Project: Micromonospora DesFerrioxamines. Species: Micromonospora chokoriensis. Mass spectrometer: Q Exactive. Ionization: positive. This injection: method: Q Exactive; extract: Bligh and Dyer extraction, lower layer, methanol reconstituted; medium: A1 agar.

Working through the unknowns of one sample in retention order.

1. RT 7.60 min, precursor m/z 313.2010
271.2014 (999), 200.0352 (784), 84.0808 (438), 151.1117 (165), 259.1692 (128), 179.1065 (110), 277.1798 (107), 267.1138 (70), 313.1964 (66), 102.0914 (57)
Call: Precursor loses 2 H2O to 277.1798, 3 H2O to 259.1692. Low-mass fragments fit 151.1117 C10H15O+, 102.0914 C5H12NO+, 84.0808 C5H10N+. Possible markers: 84.0808 (lysine or pipecolate immonium).

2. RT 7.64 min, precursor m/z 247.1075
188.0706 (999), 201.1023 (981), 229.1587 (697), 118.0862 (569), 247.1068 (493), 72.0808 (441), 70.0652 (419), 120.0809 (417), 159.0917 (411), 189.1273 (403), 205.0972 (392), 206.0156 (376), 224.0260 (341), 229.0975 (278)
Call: Main product ions: 201.1023 C12H13N2O+, 188.0706 C11H10NO2+, 72.0808 C4H10N+, 70.0652 C4H8N+. [M+H]+ of C13H14N2O3; probably N-Acetyltryptophan, CC(=O)NC(Cc1c[nH]c2ccccc12)C(=O)O or a near isomer. (p = 0.70).
Possible structures for C13H14N2O3 [M+H]+ (probability): N-Acetyltryptophan, CC(=O)NC(Cc1c[nH]c2ccccc12)C(=O)O (0.35) | none of these (0.65)

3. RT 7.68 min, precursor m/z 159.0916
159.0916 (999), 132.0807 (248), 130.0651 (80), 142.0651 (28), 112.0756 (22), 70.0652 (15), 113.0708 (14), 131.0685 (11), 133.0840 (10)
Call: Assigned ions: 132.0807 C9H10N+, 130.0651 C9H8N+. Likely formula C10H10N2 ([M+H]+, ion C10H11N2+). (p = 0.78)

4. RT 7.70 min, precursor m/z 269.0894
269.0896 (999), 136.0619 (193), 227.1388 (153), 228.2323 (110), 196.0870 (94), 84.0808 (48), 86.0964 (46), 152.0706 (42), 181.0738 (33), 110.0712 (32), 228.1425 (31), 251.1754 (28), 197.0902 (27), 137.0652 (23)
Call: Composition C13H14N2NaO3+; not identified further. This ion alone may not settle the call.

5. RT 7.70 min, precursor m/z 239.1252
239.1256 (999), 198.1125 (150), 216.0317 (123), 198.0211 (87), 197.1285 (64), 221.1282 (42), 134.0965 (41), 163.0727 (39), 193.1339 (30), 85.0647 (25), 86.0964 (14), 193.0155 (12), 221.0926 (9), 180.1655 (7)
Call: Low-mass fragments fit 134.0965 C9H12N+, 86.0964 C5H12N+, 85.0647 C5H9O+.

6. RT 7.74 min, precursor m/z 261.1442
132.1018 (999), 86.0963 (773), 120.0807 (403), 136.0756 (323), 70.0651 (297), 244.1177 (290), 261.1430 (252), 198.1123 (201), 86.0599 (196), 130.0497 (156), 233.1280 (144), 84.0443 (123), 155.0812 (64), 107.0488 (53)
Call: Peaks explained: 132.1018 C6H14NO2+, 86.0963 C5H12N+. [M+H]+ of C11H20N2O5; a weak lead is gamma-Glutamylleucine, CC(C)CC(NC(=O)CCC(N)C(=O)O)C(=O)O or something close to it. (p = 0.68).
Possible structures for C11H20N2O5 [M+H]+ (probability): gamma-Glutamylleucine, CC(C)CC(NC(=O)CCC(N)C(=O)O)C(=O)O (0.34) | gamma-Glu-Ile, CCC(C)C(NC(=O)CCC(N)C(=O)O)C(=O)O (0.19) | 2-[[(4S)-4-amino-4-carboxybutanoyl]amino]hexanoic acid, CCCCC(NC(=O)CCC(N)C(=O)O)C(=O)O (0.06) | none of these (0.41)

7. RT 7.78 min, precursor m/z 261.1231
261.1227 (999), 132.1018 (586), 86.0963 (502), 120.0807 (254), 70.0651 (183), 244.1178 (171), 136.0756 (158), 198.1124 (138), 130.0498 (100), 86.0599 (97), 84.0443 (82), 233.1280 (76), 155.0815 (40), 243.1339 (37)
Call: Main product ions: 136.0756 C8H10NO+, 120.0807 C8H10N+, 86.0963 C5H12N+, 70.0651 C4H8N+. Composition C14H17N2O3+; not identified further. (p = 0.99)

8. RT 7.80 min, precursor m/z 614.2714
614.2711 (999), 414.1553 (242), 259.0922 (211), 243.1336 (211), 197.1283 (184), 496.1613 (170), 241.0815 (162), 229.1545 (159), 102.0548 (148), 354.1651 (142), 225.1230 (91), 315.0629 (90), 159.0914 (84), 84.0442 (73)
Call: Candidate ion formulas, none certain: C31H40N3O10+ (97% of fragment height); C26H45N3NaO10S+ (100% of fragment height). Low-mass fragments fit 159.0914 C10H11N2+, 102.0548 C4H8NO2+, 84.0442 C4H6NO+. Possible markers: 159.0914 (tryptophan immonium), 84.0442 (glutamate or glutamine fragment).

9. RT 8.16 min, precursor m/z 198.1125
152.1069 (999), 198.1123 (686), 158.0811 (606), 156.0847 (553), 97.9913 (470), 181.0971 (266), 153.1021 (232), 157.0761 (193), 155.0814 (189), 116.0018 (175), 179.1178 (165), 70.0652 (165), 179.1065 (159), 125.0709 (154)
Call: Composition C10H16NO3+; not identified further.

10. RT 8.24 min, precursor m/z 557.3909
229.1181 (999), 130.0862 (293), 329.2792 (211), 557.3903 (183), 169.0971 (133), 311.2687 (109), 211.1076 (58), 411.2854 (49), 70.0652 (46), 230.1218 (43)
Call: Candidate ion formulas, none certain: C28H53N4O7+ (90% of fragment height). If right, neutral C28H52N4O7, [M+H]+. Under C28H53N4O7+: fragments: 329.2792 C18H37N2O3+, 229.1181 C10H17N2O4+, 169.0971 C8H13N2O2+, 130.0862 C6H12NO2+.

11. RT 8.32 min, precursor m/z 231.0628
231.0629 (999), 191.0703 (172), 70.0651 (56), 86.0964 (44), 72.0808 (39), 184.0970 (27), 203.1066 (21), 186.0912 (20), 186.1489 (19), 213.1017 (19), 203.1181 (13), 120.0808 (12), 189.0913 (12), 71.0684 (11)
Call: Low-mass fragments fit 86.0964 C5H12N+, 72.0808 C4H10N+, 70.0651 C4H8N+. Possible markers: 86.0964 (leucine or isoleucine immonium), 70.0651 (proline immonium).

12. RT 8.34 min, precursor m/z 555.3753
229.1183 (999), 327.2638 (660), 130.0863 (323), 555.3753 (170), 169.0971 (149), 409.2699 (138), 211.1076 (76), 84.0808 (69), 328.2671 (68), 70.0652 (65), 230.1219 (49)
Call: Best ion formula, uncertain: C28H51N4O7+. (p = 0.64)

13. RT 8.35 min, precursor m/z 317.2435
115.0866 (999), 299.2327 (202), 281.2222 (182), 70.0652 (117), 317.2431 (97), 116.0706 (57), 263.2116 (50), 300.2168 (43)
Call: [M+H]+ of C16H32N2O4; probably 3-hydroxyundecanoyl ornithine, CCCCCCCCC(O)CC(=O)NC(CCCN)C(=O)O or a near isomer. (p = 0.79).
Possible structures for C16H32N2O4 [M+H]+ (probability): 3-hydroxyundecanoyl ornithine, CCCCCCCCC(O)CC(=O)NC(CCCN)C(=O)O (0.79) | none of these (0.21)

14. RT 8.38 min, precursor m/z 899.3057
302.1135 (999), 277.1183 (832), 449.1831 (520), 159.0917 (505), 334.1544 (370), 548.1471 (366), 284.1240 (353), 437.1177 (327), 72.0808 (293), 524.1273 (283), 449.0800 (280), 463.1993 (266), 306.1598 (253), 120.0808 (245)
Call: Low-mass fragments fit 159.0917 C10H11N2+, 120.0808 C8H10N+, 72.0808 C4H10N+. Possible markers: 159.0917 (tryptophan immonium), 120.0808 (phenylalanine immonium).

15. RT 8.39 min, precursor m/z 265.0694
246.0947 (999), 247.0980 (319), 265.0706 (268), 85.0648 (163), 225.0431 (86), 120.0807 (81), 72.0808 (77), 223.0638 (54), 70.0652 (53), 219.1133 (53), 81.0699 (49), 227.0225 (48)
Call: Low-mass fragments fit 85.0648 C5H9O+, 72.0808 C4H10N+, 70.0652 C4H8N+.

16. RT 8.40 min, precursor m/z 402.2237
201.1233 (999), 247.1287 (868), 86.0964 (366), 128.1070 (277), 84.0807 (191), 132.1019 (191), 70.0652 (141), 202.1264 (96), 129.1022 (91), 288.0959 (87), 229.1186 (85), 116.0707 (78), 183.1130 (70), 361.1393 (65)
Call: Best ion formula, uncertain: C18H32N3O7+. (p = 0.61)

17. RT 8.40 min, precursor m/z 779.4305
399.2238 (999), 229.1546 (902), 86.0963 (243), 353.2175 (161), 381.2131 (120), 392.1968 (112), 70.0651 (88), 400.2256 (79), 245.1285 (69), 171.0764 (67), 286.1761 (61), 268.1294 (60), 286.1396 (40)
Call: Low-mass fragments fit 171.0764 C7H11N2O3+, 86.0963 C5H12N+, 70.0651 C4H8N+. Possible markers: 86.0963 (leucine or isoleucine immonium).

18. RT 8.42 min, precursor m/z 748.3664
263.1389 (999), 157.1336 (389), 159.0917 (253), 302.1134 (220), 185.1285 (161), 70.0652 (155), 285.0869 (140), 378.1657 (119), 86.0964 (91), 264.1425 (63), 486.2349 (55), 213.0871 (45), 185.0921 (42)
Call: Main product ions: 302.1134 C15H16N3O4+, 263.1389 C14H19N2O3+, 159.0917 C10H11N2+, 157.1336 C8H17N2O+. Likely formula C38H49N7O9 ([M+H]+, ion C38H50N7O9+). (p = 0.88).
Possible structures (probability): CCC(C)C(NC(=O)C(Cc1c[nH]c2ccccc12)NC(=O)C(N)CC(=O)O)C(=O)NC(C)C(=O)N1CCCC1C(=O)NC(Cc1ccccc1)C(=O)O as [M+H]+ (in silico) (0.11) | NC(Cc1ccccc1)C(=O)NC(CO)C(=O)NC(Cc1ccccc1)C(=O)NC(CO)C(=O)N1CCCC1C(=O)NC(Cc1ccccc1)C(=O)O as [M+NH4]+ (0.08) | none of these (0.81)

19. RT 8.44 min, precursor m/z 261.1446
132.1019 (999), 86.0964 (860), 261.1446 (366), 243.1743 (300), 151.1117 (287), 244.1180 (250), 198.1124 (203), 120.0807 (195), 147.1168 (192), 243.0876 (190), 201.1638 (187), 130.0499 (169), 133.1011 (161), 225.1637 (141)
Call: [M+H]+ of C11H20N2O5; probably gamma-Glutamylleucine, CC(C)CC(NC(=O)CCC(N)C(=O)O)C(=O)O or a near isomer. (p = 0.74).
Possible structures for C11H20N2O5 [M+H]+ (probability): gamma-Glutamylleucine, CC(C)CC(NC(=O)CCC(N)C(=O)O)C(=O)O (0.29) | gamma-Glu-Ile, CCC(C)C(NC(=O)CCC(N)C(=O)O)C(=O)O (0.19) | none of these (0.52)

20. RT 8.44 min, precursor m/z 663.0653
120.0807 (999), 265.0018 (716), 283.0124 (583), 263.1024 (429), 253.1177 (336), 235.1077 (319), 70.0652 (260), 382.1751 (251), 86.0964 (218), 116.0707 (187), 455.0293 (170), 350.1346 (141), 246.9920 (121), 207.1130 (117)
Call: Low-mass fragments fit 120.0807 C8H10N+, 116.0707 C5H10NO2+, 86.0964 C5H12N+, 70.0652 C4H8N+. Possible markers: 120.0807 (phenylalanine immonium), 86.0964 (leucine or isoleucine immonium), 70.0652 (proline immonium).

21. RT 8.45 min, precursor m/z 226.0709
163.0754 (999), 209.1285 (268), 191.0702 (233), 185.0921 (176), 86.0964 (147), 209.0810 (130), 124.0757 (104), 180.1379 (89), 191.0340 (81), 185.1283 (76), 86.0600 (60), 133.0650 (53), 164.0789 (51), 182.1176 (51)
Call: Assigned ions: 191.0340 C10H7O4+, 124.0757 C7H10NO+, 86.0600 C4H8NO+. Best ion formula, uncertain: C10H12NO5+.

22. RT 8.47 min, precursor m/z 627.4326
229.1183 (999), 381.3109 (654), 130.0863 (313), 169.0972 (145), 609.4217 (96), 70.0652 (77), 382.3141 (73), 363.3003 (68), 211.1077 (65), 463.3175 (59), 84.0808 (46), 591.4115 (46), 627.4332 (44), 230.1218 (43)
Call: Best ion formula, uncertain: C32H59N4O8+. (p = 0.77)

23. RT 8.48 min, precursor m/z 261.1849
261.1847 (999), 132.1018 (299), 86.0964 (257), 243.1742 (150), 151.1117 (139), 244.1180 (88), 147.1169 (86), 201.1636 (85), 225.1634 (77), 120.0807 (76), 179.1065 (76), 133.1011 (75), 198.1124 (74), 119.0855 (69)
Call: Precursor loses H2O to 243.1742, 2 H2O to 225.1634, C2H4O2 to 201.1636. Low-mass fragments fit 151.1117 C10H15O+, 147.1169 C11H15+, 133.1011 C10H13+, 119.0855 C9H11+, 86.0964 C5H12N+. Possible markers: 86.0964 (leucine or isoleucine immonium).

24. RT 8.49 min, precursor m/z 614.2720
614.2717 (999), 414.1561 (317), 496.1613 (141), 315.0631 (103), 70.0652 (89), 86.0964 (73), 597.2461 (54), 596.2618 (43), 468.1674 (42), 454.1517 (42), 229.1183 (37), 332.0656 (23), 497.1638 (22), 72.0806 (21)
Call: Precursor loses NH3 to 597.2461, H2O to 596.2618. Low-mass fragments fit 86.0964 C5H12N+, 72.0806 C4H10N+, 70.0652 C4H8N+. Possible markers: 86.0964 (leucine or isoleucine immonium), 70.0652 (proline immonium).

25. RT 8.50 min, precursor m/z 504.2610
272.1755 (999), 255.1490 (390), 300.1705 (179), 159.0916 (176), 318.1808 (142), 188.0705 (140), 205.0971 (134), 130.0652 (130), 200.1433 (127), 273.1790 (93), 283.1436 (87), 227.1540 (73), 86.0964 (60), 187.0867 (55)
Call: Main product ions: 272.1755 C16H22N3O+, 255.1490 C16H19N2O+. [M+H]+ of C28H33N5O4; a weak lead is CC(C)CC(NC(=O)C(N)Cc1c[nH]c2ccccc12)C(=O)NC(Cc1c[nH]c2ccccc12)C(=O)O or something close to it. (p = 0.52).
Possible structures for C28H33N5O4 [M+H]+ (probability): CC(C)CC(NC(=O)C(N)Cc1c[nH]c2ccccc12)C(=O)NC(Cc1c[nH]c2ccccc12)C(=O)O (0.06) | CCC(C)C(NC(=O)C(N)Cc1c[nH]c2ccccc12)C(=O)NC(Cc1c[nH]c2ccccc12)C(=O)O (0.05) | none of these (0.89)

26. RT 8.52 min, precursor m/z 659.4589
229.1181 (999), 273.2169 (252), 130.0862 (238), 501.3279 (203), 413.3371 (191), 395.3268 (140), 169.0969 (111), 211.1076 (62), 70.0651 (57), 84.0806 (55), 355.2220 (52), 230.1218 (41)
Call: Candidate ion formulas, none certain: C33H63N4O9+ (93% of fragment height). Low-mass fragments fit 169.0969 C8H13N2O2+, 130.0862 C6H12NO2+, 84.0806 C5H10N+, 70.0651 C4H8N+.

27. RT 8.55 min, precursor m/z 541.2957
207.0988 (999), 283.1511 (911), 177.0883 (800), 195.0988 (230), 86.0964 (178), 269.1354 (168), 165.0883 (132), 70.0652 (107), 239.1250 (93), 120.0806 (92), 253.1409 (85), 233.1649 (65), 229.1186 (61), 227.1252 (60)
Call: Low-mass fragments fit 120.0806 C8H10N+, 86.0964 C5H12N+, 70.0652 C4H8N+. Possible markers: 86.0964 (leucine or isoleucine immonium).

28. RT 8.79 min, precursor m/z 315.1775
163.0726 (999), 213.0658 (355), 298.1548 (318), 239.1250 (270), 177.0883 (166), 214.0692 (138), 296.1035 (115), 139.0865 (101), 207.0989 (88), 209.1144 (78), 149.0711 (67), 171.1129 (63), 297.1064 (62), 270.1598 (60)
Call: Low-mass fragments fit 171.1129 C8H15N2O2+, 139.0865 C7H11N2O+.

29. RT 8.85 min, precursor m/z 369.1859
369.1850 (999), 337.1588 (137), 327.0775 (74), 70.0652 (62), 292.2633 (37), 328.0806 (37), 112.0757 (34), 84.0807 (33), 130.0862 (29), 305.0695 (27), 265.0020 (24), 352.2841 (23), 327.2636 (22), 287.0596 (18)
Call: Precursor loses CH4O to 337.1588. Low-mass fragments fit 130.0862 C6H12NO2+, 112.0757 C6H10NO+, 84.0807 C5H10N+, 70.0652 C4H8N+. Possible markers: 84.0807 (lysine or pipecolate immonium), 70.0652 (proline immonium).
